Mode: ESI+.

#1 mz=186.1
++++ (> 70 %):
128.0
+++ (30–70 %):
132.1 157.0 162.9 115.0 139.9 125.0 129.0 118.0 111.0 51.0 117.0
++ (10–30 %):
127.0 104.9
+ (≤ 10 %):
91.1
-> [M+H]+ of C7H11N3O3; probably Secnidazole, Cc1ncc([N+](=O)[O-])n1CC(C)O or a near isomer. Retention 1.3 min.

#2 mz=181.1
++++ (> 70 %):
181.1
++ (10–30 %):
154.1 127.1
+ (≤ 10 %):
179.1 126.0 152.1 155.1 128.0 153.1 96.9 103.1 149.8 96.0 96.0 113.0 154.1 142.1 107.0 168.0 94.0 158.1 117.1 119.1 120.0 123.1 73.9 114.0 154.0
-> Tentatively 1,10-Phenanthroline, c1cnc2c(c1)ccc1cccnc12 (C12H8N2, [M+H]+). Confidence 0.58. Retention 2.8 min.
Structure candidates for C12H8N2 [M+H]+, most likely first: 0.58 1,10-Phenanthroline, c1cnc2c(c1)ccc1cccnc12; 0.18 1,7-phenanthroline, c1cnc2c(c1)ccc1ncccc12; 0.07 4,7-phenanthroline, c1cnc2ccc3ncccc3c2c1; 0.17 not listed

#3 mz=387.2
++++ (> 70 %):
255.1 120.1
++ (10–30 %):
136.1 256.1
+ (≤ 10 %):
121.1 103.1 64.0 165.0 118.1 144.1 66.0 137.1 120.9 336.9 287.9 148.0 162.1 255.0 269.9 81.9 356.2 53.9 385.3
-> [M+H]+ of C18H22N6O4, probably APNEA, Nc1ccc(CCNc2ncnc3c2ncn3C2OC(CO)C(O)C2O)cc1. Confidence 0.77. Retention 2.8 min.
Structure candidates for C18H22N6O4 [M+H]+, most likely first: 0.77 APNEA, Nc1ccc(CCNc2ncnc3c2ncn3C2OC(CO)C(O)C2O)cc1; 0.08 Cc1ccc(N)cc1CNc1ncnc2c1ncn2C1OC(CO)C(O)C1O; 0.15 not listed

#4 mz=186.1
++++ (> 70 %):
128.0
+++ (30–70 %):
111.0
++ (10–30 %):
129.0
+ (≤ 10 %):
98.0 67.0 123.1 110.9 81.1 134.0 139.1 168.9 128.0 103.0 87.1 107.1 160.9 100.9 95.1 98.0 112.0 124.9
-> [M+H]+ of C7H11N3O3; a weak lead is Secnidazole, Cc1ncc([N+](=O)[O-])n1CC(C)O or something close to it. Class: Azoles. Confidence 0.60. Retention 2.8 min.
Structure candidates for C7H11N3O3 [M+H]+, most likely first: 0.39 Secnidazole, Cc1ncc([N+](=O)[O-])n1CC(C)O; 0.31 Ternidazole, Cc1ncc([N+](=O)[O-])n1CCCO; 0.30 not listed

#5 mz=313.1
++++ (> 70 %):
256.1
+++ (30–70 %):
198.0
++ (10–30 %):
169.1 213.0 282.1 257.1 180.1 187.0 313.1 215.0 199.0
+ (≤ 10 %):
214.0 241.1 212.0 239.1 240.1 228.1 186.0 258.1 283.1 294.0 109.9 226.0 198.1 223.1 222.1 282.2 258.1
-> Tentatively olanzapine, Cc1cc2c(s1)Nc1ccccc1N=C2N1CCN(C)CC1 (C17H20N4S, [M+H]+). A better scan would help confirm this. Confidence 0.53. Retention 2.8 min.
Structure candidates for C17H20N4S [M+H]+, most likely first: 0.56 olanzapine, Cc1cc2c(s1)Nc1ccccc1N=C2N1CCN(C)CC1; 0.03 CN1CCN(C2=Nc3ccccc3N(C)c3cscc32)CC1; 0.41 not listed

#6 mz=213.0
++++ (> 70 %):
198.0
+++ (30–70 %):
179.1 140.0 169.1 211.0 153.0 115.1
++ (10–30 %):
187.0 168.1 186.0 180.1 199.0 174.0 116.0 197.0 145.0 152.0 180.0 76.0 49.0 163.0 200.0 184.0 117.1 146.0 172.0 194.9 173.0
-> Tentative composition C12H9N2S+. May be an in-source fragment. Confidence 0.62. Retention 2.9 min.

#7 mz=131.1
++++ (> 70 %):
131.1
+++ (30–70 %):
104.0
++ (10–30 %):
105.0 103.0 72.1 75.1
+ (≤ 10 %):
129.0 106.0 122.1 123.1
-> Tentative composition C8H7N2+. Confidence 0.66. Retention 3.7 min.
Structure candidates for C8H6N2 [M+H]+, most likely first: 0.44 Quinazoline, c1ccc2ncncc2c1; 0.06 Quinoxaline, c1ccc2nccnc2c1; 0.50 not listed

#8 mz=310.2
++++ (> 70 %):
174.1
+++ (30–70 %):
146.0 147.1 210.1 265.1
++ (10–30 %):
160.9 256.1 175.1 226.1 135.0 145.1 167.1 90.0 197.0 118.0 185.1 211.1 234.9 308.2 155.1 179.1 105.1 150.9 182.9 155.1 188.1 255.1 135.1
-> Tentative composition C19H24N3O+. A better scan would help confirm this. Retention 3.8 min.

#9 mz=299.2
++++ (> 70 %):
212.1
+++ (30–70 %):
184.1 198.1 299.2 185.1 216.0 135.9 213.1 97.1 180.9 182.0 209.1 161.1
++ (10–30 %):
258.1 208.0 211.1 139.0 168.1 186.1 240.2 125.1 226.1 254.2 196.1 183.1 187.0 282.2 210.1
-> Tentative composition C19H27N2O+. Retention 3.8 min.

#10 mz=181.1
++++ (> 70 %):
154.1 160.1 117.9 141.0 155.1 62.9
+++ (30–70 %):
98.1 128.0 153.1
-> Tentatively 1,10-Phenanthroline, c1cnc2c(c1)ccc1cccnc12 (C12H8N2, [M+H]+). Retention 4.2 min.

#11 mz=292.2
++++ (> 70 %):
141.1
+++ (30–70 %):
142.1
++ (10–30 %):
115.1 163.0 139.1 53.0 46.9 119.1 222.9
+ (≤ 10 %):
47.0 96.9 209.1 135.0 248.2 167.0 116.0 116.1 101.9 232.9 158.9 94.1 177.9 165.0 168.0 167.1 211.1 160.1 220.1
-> Tentative composition C21H26N+. Confidence 0.68. Retention 4.7 min.

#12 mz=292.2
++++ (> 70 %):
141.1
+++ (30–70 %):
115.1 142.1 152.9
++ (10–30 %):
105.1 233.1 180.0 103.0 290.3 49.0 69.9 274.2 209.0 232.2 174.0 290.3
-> Tentative composition C21H26N+. Retention 5.9 min.

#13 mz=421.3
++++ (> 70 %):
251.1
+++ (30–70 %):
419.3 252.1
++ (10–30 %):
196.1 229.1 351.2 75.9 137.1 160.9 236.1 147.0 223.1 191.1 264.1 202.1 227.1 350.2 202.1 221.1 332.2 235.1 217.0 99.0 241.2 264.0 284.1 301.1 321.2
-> Tentative composition C27H37N2O2+. Retention 8.6 min.

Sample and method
Instrument: maXis
Sample metadata: run type: standard; extract: methanol; dose: 10 µM
Title: NIH Pharmacologically Active Library
